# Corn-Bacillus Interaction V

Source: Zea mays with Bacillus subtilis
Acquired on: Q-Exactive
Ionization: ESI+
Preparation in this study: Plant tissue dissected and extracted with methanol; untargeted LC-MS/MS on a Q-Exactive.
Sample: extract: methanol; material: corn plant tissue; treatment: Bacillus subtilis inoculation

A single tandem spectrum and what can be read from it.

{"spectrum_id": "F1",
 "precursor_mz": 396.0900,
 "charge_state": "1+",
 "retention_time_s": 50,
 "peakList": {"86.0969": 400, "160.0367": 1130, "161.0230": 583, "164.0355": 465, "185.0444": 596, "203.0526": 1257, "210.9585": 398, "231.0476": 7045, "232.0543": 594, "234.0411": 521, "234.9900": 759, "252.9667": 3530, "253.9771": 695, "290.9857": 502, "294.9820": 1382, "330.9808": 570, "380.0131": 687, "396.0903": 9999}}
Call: Best ion formula, uncertain: C15H19NNaO10+. (p = 0.53).
Peak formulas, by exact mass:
  86.0969 = C5H12N+
  160.0367 = C7H7NNaO2+
  161.0230 = C9H5O3+
  185.0444 = C8H9O5+
  203.0526 = C6H12NaO6+
  231.0476 = C7H12NaO7+
  234.0411 = C11H8NO5+
  396.0903 = C15H19NNaO10+ precursor
Ranked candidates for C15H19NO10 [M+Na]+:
  DIMBOA + O-Hex, COc1ccc2c(c1)OC(OC1OC(CO)C(O)C(O)C1O)C(=O)N2O, p=11%
  COc1ccc2c(c1)OC(O)C(=O)N2OC1OC(CO)C(O)C(O)C1O, p=4%
  something else, p=85%
